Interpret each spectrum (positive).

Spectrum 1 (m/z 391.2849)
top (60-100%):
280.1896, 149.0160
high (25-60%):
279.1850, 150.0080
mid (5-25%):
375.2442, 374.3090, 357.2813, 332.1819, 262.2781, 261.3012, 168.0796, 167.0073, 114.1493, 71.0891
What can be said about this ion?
Ion formula probably C24H39O4+. Much of the strong signal is not assigned to this ion. Retention time: 1537 s.

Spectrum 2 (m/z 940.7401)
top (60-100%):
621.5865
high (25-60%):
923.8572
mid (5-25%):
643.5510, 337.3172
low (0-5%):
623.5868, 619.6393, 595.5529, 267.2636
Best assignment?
Ion formula probably C61H98NO6+. Estimated probability 0.73. Retention time: 1540 s.
Annotated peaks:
619.6393 = C42H83O2+
621.5865 = C43H75NO+•

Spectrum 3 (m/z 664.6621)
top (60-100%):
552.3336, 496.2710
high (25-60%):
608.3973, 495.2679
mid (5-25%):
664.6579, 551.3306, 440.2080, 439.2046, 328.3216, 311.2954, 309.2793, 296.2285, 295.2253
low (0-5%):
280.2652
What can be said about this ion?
Ion formula probably C43H86NO3+. Much of the strong signal is not assigned to this ion. Retention time: 1546 s.

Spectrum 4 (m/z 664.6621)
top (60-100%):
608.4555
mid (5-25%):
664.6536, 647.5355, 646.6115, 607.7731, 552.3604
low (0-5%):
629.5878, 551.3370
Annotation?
Ion formula probably C43H86NO3+. A better scan would help confirm this. Much of the strong signal is not assigned to this ion. Retention time: 1546 s.

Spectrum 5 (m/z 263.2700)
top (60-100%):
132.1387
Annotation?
Ion formula probably C14H35N2O2+. Estimated probability 0.74. Retention time: 1547 s.
Annotated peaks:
132.1387 = C7H18NO+ loss of C7H17NO

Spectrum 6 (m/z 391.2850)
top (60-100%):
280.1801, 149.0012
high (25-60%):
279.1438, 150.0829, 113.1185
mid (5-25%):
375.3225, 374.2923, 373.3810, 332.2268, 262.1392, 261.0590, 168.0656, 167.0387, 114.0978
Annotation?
Ion formula C24H39O4+; adduct and structure open. A better scan would help confirm this. Much of the strong signal is not assigned to this ion. Retention time: 1549 s.

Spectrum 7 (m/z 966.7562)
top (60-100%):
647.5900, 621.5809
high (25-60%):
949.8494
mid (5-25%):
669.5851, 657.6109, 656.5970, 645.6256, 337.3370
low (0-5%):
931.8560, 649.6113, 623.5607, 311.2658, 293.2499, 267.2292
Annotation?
Ion formula probably C63H100NO6+. Retention time: 1554 s.

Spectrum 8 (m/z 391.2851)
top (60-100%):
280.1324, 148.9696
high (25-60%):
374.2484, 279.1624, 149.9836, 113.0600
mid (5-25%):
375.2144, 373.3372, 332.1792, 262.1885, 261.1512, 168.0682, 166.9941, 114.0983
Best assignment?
Ion formula C24H39O4+; adduct and structure open. A better scan would help confirm this. Much of the strong signal is not assigned to this ion. Retention time: 1558 s.

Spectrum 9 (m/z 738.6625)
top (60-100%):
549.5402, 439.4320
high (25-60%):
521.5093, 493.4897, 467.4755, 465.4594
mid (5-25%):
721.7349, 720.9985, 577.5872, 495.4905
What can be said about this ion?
Ion formula C45H88NO6+; adduct and structure open. A better scan would help confirm this. Retention time: 1559 s.

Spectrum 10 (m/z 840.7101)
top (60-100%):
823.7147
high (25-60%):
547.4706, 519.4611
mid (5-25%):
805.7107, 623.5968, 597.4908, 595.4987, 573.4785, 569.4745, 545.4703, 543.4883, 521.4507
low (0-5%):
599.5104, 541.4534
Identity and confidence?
Ion formula probably C53H94NO6+. Retention time: 1560 s.

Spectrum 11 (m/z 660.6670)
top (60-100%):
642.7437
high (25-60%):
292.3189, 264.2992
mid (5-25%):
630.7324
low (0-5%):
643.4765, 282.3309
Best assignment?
Ion formula C44H86NO2+; adduct and structure open. A better scan would help confirm this. Much of the strong signal is not assigned to this ion. Retention time: 1564 s.

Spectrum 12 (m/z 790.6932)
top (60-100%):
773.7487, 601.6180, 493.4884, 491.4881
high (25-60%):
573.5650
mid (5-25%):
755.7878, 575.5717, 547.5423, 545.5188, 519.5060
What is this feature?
Ion formula C49H92NO6+; adduct and structure open. A better scan would help confirm this. Retention time: 1566 s.

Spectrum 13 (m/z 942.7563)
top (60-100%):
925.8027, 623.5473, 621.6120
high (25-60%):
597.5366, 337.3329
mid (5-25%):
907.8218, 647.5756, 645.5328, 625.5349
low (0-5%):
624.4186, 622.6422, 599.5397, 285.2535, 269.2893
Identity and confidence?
Ion formula probably C61H100NO6+. Retention time: 1566 s.

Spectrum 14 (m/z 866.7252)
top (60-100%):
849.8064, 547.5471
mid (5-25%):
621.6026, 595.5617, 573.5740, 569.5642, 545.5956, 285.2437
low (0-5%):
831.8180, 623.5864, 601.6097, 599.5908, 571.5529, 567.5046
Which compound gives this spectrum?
Ion formula probably C55H96NO6+. Retention time: 1570 s.
Annotated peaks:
285.2437 = C17H33O3+
547.5471 = C37H71O2+

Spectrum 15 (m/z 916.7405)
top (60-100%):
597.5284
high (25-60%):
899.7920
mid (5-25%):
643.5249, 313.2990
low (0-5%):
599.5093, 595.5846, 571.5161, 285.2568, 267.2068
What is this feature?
Ion formula probably C59H98NO6+. Likely class: Glycerolipids. Estimated probability 0.80. Retention time: 1572 s.
Annotated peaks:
597.5284 = C43H67N+•

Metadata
Organism or sample type: Homo sapiens
Instrument: LTQ Velos ETD
Preparation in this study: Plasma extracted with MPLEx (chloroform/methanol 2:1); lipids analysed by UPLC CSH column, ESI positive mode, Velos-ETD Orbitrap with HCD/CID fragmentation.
Material: blood plasma
Method: LC-MS/MS lipidomics, positive mode
Dataset: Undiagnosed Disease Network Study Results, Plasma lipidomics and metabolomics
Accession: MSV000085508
